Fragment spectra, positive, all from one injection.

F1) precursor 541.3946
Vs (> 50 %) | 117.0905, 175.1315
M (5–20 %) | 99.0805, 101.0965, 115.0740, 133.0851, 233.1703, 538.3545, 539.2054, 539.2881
[M+H]+ of C27H56O10, probably PPG (9), CC(O)COC(C)COC(C)COC(C)COC(C)COC(C)COC(C)COC(C)COC(C)CO. Confidence 0.83. It comes off at 3.0 min.
Chance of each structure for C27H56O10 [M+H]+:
  PPG (9), CC(O)COC(C)COC(C)COC(C)COC(C)COC(C)COC(C)COC(C)COC(C)CO 0.83
  something else 0.17
Annotated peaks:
  175.1315: C9H19O3+
  133.0851: C6H13O3+
  117.0905: C6H13O2+
  101.0965: C6H13O+
  99.0805: C6H11O+

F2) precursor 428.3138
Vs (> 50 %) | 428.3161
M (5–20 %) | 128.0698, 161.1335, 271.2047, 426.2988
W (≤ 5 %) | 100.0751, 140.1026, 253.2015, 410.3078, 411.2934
Best ion formula, uncertain: C27H42NO3+. A better scan would help confirm this. It comes off at 3.0 min.

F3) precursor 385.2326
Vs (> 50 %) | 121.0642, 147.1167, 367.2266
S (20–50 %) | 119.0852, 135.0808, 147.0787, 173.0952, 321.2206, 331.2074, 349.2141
Fragments with one fitting formula: 147.1167 C11H15+, 135.0808 C9H11O+, 119.0852 C9H11+. Formula: undetermined. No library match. It comes off at 3.2 min.

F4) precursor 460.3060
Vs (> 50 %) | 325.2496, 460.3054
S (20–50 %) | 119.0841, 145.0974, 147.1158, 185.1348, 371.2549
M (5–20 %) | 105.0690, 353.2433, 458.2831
Ion formula C27H42NO5+; adduct and structure open. It comes off at 3.2 min.

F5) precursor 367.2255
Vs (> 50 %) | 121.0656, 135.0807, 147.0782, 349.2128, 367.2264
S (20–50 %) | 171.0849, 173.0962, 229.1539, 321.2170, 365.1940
Best ion formula, uncertain: C24H31O3+. It comes off at 3.2 min.

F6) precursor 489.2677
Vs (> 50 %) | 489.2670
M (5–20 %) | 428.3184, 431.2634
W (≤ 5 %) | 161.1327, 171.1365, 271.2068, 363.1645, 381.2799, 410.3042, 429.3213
Fragments with one fitting formula: 161.1327 C12H17+. Formula: undetermined. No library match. It comes off at 3.2 min.

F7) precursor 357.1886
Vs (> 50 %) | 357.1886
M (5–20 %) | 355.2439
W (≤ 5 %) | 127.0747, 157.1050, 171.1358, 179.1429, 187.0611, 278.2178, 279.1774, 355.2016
Formula: undetermined. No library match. It comes off at 3.3 min.

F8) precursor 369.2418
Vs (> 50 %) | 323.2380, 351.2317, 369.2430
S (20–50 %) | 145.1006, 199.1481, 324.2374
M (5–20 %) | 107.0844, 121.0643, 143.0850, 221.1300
Best ion formula, uncertain: C24H33O3+. Confidence 0.89. It comes off at 3.3 min.
Chance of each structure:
  CCC1C=C2CC(=O)CCC2(C)C2=CCC3(C)C(CCC34CCC(=O)O4)C21 as [M+H]+ 0.08
  CC1CC2C(CCC3(C)C2C2CC2C32CCC(=O)O2)C2(C)CCC(=O)C=C12 as [M+H]+ 0.04
  3,12-Dioxochol-4-en-24-oic Acid, CC(CCC(=O)O)C1CCC2C3CCC4=CC(=O)CCC4(C)C3CC(=O)C12C as [M+H-H2O]+ 0.04
  CCC1CC2=C(CCC(=O)C2)C2CCC3(C)C(C4CC4C34CCC(=O)O4)C12 as [M+H]+ 0.03
  something else 0.81
Annotated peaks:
  369.2430: precursor
  351.2317: C24H31O2+ (loss of H2O)
  199.1481: C15H19+ (loss of C9H14O3)
  145.1006: C11H13+
  143.0850: C11H11+
  121.0643: C8H9O+
  107.0844: C8H11+

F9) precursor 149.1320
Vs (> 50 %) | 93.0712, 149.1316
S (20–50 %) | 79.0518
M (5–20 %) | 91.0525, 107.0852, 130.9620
Ion formula C11H17+; adduct and structure open. It comes off at 3.4 min.

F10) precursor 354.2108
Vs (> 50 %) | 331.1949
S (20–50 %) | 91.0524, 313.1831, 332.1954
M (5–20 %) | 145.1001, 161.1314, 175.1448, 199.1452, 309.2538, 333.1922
Fragments with one fitting formula: 145.1001 C11H13+. Formula: undetermined. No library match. It comes off at 3.4 min.

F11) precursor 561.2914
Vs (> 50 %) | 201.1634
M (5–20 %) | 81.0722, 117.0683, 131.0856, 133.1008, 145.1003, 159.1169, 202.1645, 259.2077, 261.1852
Fragments with one fitting formula: 159.1169 C12H15+, 145.1003 C11H13+, 133.1008 C10H13+, 131.0856 C10H11+. Formula: undetermined. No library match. It comes off at 3.6 min.

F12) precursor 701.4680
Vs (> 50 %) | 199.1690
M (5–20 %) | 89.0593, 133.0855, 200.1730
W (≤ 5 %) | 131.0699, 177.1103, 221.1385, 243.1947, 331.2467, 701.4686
Tentatively CCCCCCCCCC(=O)OCCOCCOCCOCCOCCOCCOCCOCCOCCOCCOCCOCCO (C34H68O14, [M+H]+). Confidence 0.58. It comes off at 3.6 min.
Chance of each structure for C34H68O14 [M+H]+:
  CCCCCCCCCC(=O)OCCOCCOCCOCCOCCOCCOCCOCCOCCOCCOCCOCCO 0.58
  something else 0.42
Annotated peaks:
  701.4686: precursor
  199.1690: C12H23O2+
  133.0855: C6H13O3+
  89.0593: C4H9O2+

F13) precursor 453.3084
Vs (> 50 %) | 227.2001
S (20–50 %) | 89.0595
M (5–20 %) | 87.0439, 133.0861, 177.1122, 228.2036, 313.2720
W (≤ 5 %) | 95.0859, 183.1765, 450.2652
Fragments with one fitting formula: 133.0861 C6H13O3+, 89.0595 C4H9O2+, 87.0439 C4H7O2+. Possible markers: 133.0861 (polyethylene glycol unit), 89.0595 (polyethylene glycol unit). Formula: undetermined. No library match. It comes off at 4.1 min.

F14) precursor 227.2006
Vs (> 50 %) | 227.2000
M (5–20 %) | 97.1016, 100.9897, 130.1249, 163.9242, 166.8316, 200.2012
Likely formula C14H26O2 ([M+H]+, ion C14H27O2+). It comes off at 4.6 min.

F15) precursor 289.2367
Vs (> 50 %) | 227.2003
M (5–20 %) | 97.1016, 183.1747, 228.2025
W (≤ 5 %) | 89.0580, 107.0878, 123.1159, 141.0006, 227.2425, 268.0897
Formula candidates: C16H33O4+, score 0.72. If right, neutral C16H32O4, [M+H]+. Assuming C16H33O4+: assigned ions: 227.2003 C14H27O2+, 183.1747 C12H23O+, 97.1016 C7H13+. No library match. It comes off at 4.7 min.

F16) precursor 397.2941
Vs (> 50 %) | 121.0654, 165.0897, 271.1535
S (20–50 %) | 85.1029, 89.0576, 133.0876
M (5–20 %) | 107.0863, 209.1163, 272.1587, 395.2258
Best ion formula, uncertain: C23H41O5+. Confidence 0.80. It comes off at 4.7 min.
Annotated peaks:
  271.1535: C14H23O5+ (loss of C9H18)
  209.1163: C12H17O3+ (loss of C11H24O2)
  165.0897: C10H13O2+
  121.0654: C8H9O+

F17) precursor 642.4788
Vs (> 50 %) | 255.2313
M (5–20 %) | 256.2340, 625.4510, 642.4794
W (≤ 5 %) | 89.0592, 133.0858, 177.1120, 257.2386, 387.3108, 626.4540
Likely CCCCCCCCCCCCCC(=O)OCCOCCOCCOCCOCCOCCOCCOCCOCCO or a close isomer (C32H64O11, [M+NH4]+). Confidence 0.73. It comes off at 4.9 min.
Chance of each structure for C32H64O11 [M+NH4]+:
  CCCCCCCCCCCCCC(=O)OCCOCCOCCOCCOCCOCCOCCOCCOCCO 0.73
  something else 0.27
Annotated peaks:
  642.4794: precursor
  625.4510: C32H65O11+ (loss of NH3)
  255.2313: C16H31O2+
  133.0858: C6H13O3+
  89.0592: C4H9O2+

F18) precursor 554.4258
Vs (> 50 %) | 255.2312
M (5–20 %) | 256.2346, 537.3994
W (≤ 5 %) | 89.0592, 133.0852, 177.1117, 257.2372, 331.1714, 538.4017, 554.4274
Tentatively CCCCCCCCCCCCCC(=O)OCCOCCOCCOCCOCCOCCOCCO or a related isomer (C28H56O9, [M+NH4]+). Likely class: Fatty Acyls. Confidence 0.52. It comes off at 4.9 min.
Chance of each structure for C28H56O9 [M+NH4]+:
  CCCCCCCCCCCCCC(=O)OCCOCCOCCOCCOCCOCCOCCO 0.43
  something else 0.57
Annotated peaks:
  554.4274: precursor
  537.3994: C28H57O9+ (loss of NH3)
  255.2312: C16H31O2+

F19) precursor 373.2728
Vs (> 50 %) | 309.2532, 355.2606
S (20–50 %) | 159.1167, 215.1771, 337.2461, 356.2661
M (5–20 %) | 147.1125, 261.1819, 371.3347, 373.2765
Ion formula C24H37O3+; adduct and structure open. It comes off at 5.1 min.

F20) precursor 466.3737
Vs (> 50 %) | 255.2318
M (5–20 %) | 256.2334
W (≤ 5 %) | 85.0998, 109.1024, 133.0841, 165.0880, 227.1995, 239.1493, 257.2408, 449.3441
Tentatively CCCCCCCCCCCCCC(=O)OCCOCCOCCOCCOCCO or a related isomer (C24H48O7, [M+NH4]+). Confidence 0.67. It comes off at 5.1 min.
Chance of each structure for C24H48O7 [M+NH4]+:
  CCCCCCCCCCCCCC(=O)OCCOCCOCCOCCOCCO 0.67
  something else 0.33
Annotated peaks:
  255.2318: C16H31O2+
  227.1995: C14H27O2+

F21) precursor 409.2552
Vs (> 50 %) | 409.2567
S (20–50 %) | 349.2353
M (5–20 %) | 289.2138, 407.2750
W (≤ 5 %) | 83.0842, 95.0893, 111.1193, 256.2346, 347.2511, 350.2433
Likely formula C21H38O6 ([M+Na]+, ion C21H38NaO6+). Confidence 0.76. It comes off at 5.1 min.
Annotated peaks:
  409.2567: precursor
  289.2138: C17H30NaO2+ (loss of C4H8O4)

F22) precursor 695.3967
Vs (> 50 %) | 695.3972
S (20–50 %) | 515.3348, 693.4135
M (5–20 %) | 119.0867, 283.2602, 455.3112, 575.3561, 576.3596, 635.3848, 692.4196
Best ion formula, uncertain: C35H60NaO12+. Confidence 0.57. It comes off at 5.2 min.
Annotated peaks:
  695.3972: precursor
  576.3596: C31H53NaO8+•
  515.3348: C29H48NaO6+ (loss of C6H12O6)
  455.3112: C27H44NaO4+

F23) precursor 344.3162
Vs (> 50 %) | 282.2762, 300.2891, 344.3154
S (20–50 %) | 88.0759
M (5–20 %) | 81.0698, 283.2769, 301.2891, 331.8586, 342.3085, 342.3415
Ion formula C20H42NO3+; adduct and structure open. It comes off at 5.2 min.

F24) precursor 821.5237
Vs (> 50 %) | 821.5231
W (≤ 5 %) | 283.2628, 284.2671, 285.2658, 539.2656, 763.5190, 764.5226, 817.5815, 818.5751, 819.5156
Formula: undetermined. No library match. It comes off at 5.4 min.

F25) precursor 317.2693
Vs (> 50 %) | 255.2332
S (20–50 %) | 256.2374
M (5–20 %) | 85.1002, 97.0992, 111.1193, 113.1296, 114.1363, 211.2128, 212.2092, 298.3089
Best ion formula, uncertain: C18H37O4+. A better scan would help confirm this. It comes off at 5.4 min.

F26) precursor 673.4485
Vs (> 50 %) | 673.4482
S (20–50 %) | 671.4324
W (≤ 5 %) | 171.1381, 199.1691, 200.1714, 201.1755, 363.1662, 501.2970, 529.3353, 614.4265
Likely formula C34H66O11 ([M+Na]+, ion C34H66NaO11+). It comes off at 5.7 min.

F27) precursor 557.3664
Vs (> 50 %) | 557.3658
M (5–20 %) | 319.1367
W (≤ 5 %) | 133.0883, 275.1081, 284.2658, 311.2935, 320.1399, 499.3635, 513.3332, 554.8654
Likely CCCCCCCCCCCCCCCC(=O)OCCOCCOCCOCCOCCOCC(=O)O or a close isomer (C28H54O9, [M+Na]+). Confidence 0.72. It comes off at 5.7 min.
Chance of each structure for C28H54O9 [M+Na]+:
  CCCCCCCCCCCCCCCC(=O)OCCOCCOCCOCCOCCOCC(=O)O 0.72
  something else 0.28
Annotated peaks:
  557.3658: precursor
  499.3635: C28H51O7+ (loss of H3NaO2)
  311.2935: C20H39O2+
  275.1081: C10H20NaO7+

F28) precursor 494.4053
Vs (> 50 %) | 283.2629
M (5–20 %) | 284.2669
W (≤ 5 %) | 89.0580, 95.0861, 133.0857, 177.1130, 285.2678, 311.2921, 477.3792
Ion formula C26H56NO7+; adduct and structure open. Some main peaks are unassigned, so the spectrum may be mixed. It comes off at 5.8 min.

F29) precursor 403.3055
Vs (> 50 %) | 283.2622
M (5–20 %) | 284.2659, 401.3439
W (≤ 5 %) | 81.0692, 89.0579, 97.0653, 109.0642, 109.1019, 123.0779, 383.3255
Best ion formula, uncertain: C22H43O6+. Confidence 0.68. It comes off at 6.0 min.
Chance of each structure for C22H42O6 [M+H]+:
  2-[2-(2-hexadecanoyloxyethoxy)ethoxy]acetic acid, CCCCCCCCCCCCCCCC(=O)OCCOCCOCC(=O)O 0.21
  Span 40, CCCCCCCCCCCCCCCC(=O)OCC(O)C1OCC(O)C1O 0.17
  something else 0.62
Annotated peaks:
  283.2622: C18H35O2+ (loss of C4H8O4)
  97.0653: C6H9O+

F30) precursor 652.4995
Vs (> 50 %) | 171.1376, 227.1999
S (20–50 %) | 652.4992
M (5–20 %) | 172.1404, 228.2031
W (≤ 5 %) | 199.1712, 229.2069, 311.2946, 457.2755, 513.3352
Tentatively CCCCCCCCCCCC(=O)OCCOCCOCCOCCOCCOCCOCCOC(=O)CCCCCCC or a related isomer (C34H66O10, [M+NH4]+). Confidence 0.68. It comes off at 6.4 min.
Chance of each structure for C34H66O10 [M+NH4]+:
  CCCCCCCCCCCC(=O)OCCOCCOCCOCCOCCOCCOCCOC(=O)CCCCCCC 0.68
  something else 0.32
Annotated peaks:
  652.4992: precursor
  227.1999: C14H27O2+
  171.1376: C10H19O2+

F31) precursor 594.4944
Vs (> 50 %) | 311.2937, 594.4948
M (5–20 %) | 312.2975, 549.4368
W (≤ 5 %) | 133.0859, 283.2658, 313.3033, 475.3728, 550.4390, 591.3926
Losses from the precursor: C2H7N to 549.4368. Formula candidates: C32H68NO8+, score 0.50. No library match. It comes off at 6.4 min.

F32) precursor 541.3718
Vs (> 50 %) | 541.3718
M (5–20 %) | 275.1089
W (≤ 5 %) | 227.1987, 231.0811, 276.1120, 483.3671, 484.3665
Likely CCCCCCCCCCCCCCCCCC(=O)OCCOCCOCCOCCOCC(=O)O or a close isomer (C28H54O8, [M+Na]+). Confidence 0.72. It comes off at 6.4 min.
Chance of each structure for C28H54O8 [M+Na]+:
  CCCCCCCCCCCCCCCCCC(=O)OCCOCCOCCOCCOCC(=O)O 0.72
  something else 0.28
Annotated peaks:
  541.3718: precursor
  483.3671: C28H51O6+ (loss of H3NaO2)
  275.1089: C10H20NaO7+

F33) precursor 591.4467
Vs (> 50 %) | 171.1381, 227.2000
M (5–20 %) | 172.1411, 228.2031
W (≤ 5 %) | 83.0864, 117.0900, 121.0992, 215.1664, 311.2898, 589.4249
Likely CCCCCCCCCCCC(=O)OCCOCCOCCOCCOCCOCCOC(=O)CCCCCCC or a close isomer (C32H62O9, [M+H]+). Confidence 0.73. It comes off at 6.6 min.
Chance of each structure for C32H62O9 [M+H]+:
  CCCCCCCCCCCC(=O)OCCOCCOCCOCCOCCOCCOC(=O)CCCCCCC 0.73
  CCCCCCCCCCCC(=O)OCCOCCOCCOCCOCCOCCOC(=O)C(CC)CCCC 0.03
  something else 0.24
Annotated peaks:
  227.2000: C14H27O2+
  171.1381: C10H19O2+

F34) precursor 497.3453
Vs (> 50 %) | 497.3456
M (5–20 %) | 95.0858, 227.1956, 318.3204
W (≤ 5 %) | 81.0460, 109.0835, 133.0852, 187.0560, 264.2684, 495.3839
Fragments with one fitting formula: 95.0858 C7H11+. Formula: undetermined. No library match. It comes off at 6.6 min.

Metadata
Organism: Homo sapiens
Instrument: maXis
Preparation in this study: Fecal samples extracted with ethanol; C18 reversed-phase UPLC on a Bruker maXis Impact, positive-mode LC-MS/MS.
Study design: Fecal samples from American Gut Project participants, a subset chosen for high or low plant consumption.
Material: feces
Extract: ethanol
Method: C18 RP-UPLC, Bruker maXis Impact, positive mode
Dataset: AGP high/low plant consumption subset
